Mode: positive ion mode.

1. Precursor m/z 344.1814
abundant [over 30%]: [70.0654 [C4H8N+], 116.0706 [C5H10NO2+]]
less abundant [5 to 30%]: [199.1076 [C9H15N2O3+ loss of C6H11NO3], 227.1026 [C10H15N2O4+ loss of C5H11NO2], 86.0965 [C5H12N+], 72.0810 [C4H10N+], 84.0809 [C5H10N+], 229.1186 [C10H17N2O4+ loss of C5H9NO2], 183.1128 [C9H15N2O2+ loss of C6H11NO4], 344.1838 [precursor]]
Call: Likely Pro-Glu-Val, CC(C)C(NC(=O)C(CCC(=O)O)NC(=O)C1CCCN1)C(=O)O or a close isomer (C15H25N3O6, [M+H]+). (p = 0.73). Retention time: 0.6 min.
Ranked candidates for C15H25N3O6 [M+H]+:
- 0.73 Pro-Glu-Val, CC(C)C(NC(=O)C(CCC(=O)O)NC(=O)C1CCCN1)C(=O)O
- 0.27 none of these

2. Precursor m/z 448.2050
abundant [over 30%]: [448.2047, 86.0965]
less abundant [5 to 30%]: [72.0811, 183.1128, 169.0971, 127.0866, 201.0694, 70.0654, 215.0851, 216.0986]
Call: Fragments with one fitting formula: 169.0971 C8H13N2O2+, 127.0866 C6H11N2O+, 86.0965 C5H12N+, 72.0811 C4H10N+, 70.0654 C4H8N+. Formula candidates: C20H31N3NaO7+ 0.17. Retention time: 0.6 min.

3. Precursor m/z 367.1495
abundant [over 30%]: [229.0971 [C13H13N2O2+ loss of C4H10O5], 188.0706 [C11H10NO2+ loss of C6H13NO5], 146.0601 [C9H8NO+], 144.0809 [C10H10N+], 332.1113, 156.0808 [C11H10N+], 349.1393 [C17H21N2O6+ loss of H2O], 130.0652 [C9H8N+], 120.0808 [C8H10N+]]
less abundant [5 to 30%]: [110.0712]
Call: Tentatively 1-beta-D-Glucopyranosyl-L-tryptophan, NC(Cc1cn(C2OC(CO)C(O)C(O)C2O)c2ccccc12)C(=O)O (C17H22N2O7, [M+H]+). (p = 0.66). Retention time: 0.8 min.
Ranked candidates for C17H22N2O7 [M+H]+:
- 0.66 1-beta-D-Glucopyranosyl-L-tryptophan, NC(Cc1cn(C2OC(CO)C(O)C(O)C2O)c2ccccc12)C(=O)O
- 0.09 Tryptophan 2-C-mannoside, NC(Cc1c(C2OC(CO)C(O)C(O)C2O)[nH]c2ccccc12)C(=O)O
- 0.25 none of these

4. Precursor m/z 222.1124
abundant [over 30%]: [176.1070 [C11H14NO+ loss of CH2O2], 120.0809 [C8H10N+ loss of C4H6O3]]
less abundant [5 to 30%]: [70.0654 [C4H8N+ loss of C8H8O3], 121.0648 [C8H9O+ loss of C4H7NO2], 158.0965 [C11H12N+ loss of CH2O2 + H2O], 197.1033, 86.0965 [C5H12N+ loss of C7H4O3], 176.0719, 130.0653 [C9H8N+ loss of C3H8O3], 181.0719]
Call: Ion C12H16NO3+, likely [M+H]+ of C12H15NO3; structure open. A better scan would help confirm this. (p = 0.91). Retention time: 0.6 min.
Ranked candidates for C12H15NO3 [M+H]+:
- 0.07 3-phenyl-2-(propanoylamino)propanoic acid, CCC(=O)NC(Cc1ccccc1)C(=O)O
- 0.04 2-(2-oxopropylamino)-3-phenylpropanoic acid, CC(=O)CNC(Cc1ccccc1)C(=O)O
- 0.89 none of these

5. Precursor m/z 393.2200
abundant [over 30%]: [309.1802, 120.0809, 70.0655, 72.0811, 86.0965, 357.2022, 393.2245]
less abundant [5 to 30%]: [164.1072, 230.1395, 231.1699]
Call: Fragments with one fitting formula: 164.1072 C10H14NO+, 120.0809 C8H10N+, 86.0965 C5H12N+, 72.0811 C4H10N+, 70.0655 C4H8N+. Retention time: 0.7 min.

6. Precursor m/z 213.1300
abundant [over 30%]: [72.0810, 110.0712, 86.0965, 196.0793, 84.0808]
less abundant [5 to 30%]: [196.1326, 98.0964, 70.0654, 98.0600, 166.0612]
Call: Not annotated. Retention time: 0.7 min.

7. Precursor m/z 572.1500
abundant [over 30%]: [152.0567 [C5H6N5O+]]
less abundant [5 to 30%]: [81.0336 [C5H5O+], 244.1293 [C10H18N3O4+], 70.0654 [C4H8N+]]
Call: Tentatively Cc1cn(C2CC(O)C(COP(=O)(O)OC3CC(n4cnc5c(=O)[nH]c(N)nc54)OC3CO)O2)c(=O)[nH]c1=O or a related isomer (C20H26N7O11P, [M+H]+). Likely class: Pyrimidine nucleotides. (p = 0.51). Retention time: 0.6 min.
Ranked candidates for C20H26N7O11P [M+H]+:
- 0.14 Cc1cn(C2CC(O)C(COP(=O)(O)OC3CC(n4cnc5c(=O)[nH]c(N)nc54)OC3CO)O2)c(=O)[nH]c1=O
- 0.13 Cc1cn(C2CC(OP(=O)(O)OCC3OC(n4cnc5c(=O)[nH]c(N)nc54)CC3O)C(CO)O2)c(=O)[nH]c1=O
- 0.73 none of these

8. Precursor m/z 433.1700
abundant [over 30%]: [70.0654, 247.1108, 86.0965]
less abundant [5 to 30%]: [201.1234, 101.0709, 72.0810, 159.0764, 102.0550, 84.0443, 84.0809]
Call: Fragments with one fitting formula: 159.0764 C6H11N2O3+, 102.0550 C4H8NO2+, 101.0709 C4H9N2O+, 86.0965 C5H12N+, 84.0809 C5H10N+, 84.0443 C4H6NO+, 72.0810 C4H10N+, 70.0654 C4H8N+. Retention time: 0.7 min.

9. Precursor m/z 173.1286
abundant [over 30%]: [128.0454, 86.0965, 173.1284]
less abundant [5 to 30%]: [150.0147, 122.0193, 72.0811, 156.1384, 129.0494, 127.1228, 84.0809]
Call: Ion C8H17N2O2+, likely [M+H]+ of C8H16N2O2; structure open. Some main peaks are unassigned, so the spectrum may be mixed. Retention time: 0.6 min.

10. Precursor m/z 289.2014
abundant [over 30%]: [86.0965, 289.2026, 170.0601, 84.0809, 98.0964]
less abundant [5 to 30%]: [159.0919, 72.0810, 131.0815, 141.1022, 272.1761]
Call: Neutral losses: NH3 to 272.1761. Formula candidates: C16H25N4O+ 0.60. The first would be C16H24N4O as [M+H]+. Assuming C16H25N4O+: fragments: 272.1761 C16H22N3O+, 159.0919 C10H11N2+, 141.1022 C7H13N2O+, 98.0964 C6H12N+, 86.0965 C5H12N+, 84.0809 C5H10N+, 72.0810 C4H10N+. Retention time: 0.6 min.

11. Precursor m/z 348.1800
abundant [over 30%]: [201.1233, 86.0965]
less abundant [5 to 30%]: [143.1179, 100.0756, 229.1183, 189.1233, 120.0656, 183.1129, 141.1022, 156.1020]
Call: Fragments with one fitting formula: 156.1020 C8H14NO2+, 143.1179 C7H15N2O+, 141.1022 C7H13N2O+, 120.0656 C4H10NO3+, 100.0756 C5H10NO+, 86.0965 C5H12N+. Retention time: 0.5 min.

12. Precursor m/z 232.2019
abundant [over 30%]: [86.0965 [C5H12N+ loss of C6H14N2O2]]
less abundant [5 to 30%]: [187.1441 [C9H19N2O2+ loss of C2H7N], 72.0811 [C4H10N+ loss of C7H16N2O2], 145.1335 [C7H17N2O+ loss of C4H9NO], 128.1070 [C7H14NO+ loss of C4H12N2O], 87.0997]
Call: Ion C11H26N3O2+, likely [M+NH4]+ of C11H22N2O2; structure open. Likely class: Carboxylic acids and derivatives. (p = 0.85). Retention time: 0.7 min.

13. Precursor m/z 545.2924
abundant [over 30%]: [203.1025 [C8H15N2O4+], 70.0654 [C4H8N+], 173.1284 [C8H17N2O2+], 201.1232 [C9H17N2O3+], 272.1601 [C12H22N3O4+]]
less abundant [5 to 30%]: [343.1976, 72.0811 [C4H10N+], 129.1023 [C6H13N2O+], 286.1429, 274.1393 [C11H20N3O5+]]
Call: Ion C23H41N6O9+, likely [M+H]+ of C23H40N6O9; structure open. (p = 0.86). Retention time: 0.6 min.
Ranked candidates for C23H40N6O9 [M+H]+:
- 0.46 CC(NC(=O)C(NC(=O)C(N)C(C)O)C(C)C)C(=O)NC(C)C(=O)N1CCCC1C(=O)NC(CO)C(=O)O
- 0.54 none of these

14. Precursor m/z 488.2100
abundant [over 30%]: [488.2120 [precursor], 70.0654 [C4H8N+], 360.1531 [C16H23N3NaO5+ loss of C5H8N2O2]]
less abundant [5 to 30%]: [215.1389 [C10H19N2O3+], 208.0430 [C4H11NNaO7+], 86.0965 [C5H12N+], 443.1912 [C20H28N4NaO6+ loss of CH3NO], 116.0706 [C5H10NO2+], 314.1472, 198.0525 [C10H9NNaO2+]]
Call: Ion C21H31N5NaO7+, likely [M+Na]+ of C21H31N5O7; structure open. This ion alone may not settle the call. (p = 0.87). Retention time: 0.7 min.

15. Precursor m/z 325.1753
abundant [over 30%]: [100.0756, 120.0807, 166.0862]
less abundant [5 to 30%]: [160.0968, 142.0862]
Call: Formula candidates: C16H25N2O5+ 0.87. The first would be C16H24N2O5 as [M+H]+. Assuming C16H25N2O5+: fragments: 166.0862 C9H12NO2+, 160.0968 C7H14NO3+, 142.0862 C7H12NO2+, 120.0807 C8H10N+, 100.0756 C5H10NO+. Retention time: 0.5 min.

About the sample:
Source: Homo sapiens
Instrument: Q Exactive
Preparation in this study: Stool (about 30 mg) extracted; C18 reversed-phase LC-MS/MS, positive mode, Q Exactive; 5 µL injection.
This injection: method: C18 reversed-phase, positive mode, Q Exactive; clinical group: inflammatory bowel disease; material: feces
Dataset: SEED - Hyperbaric
Keywords: stool
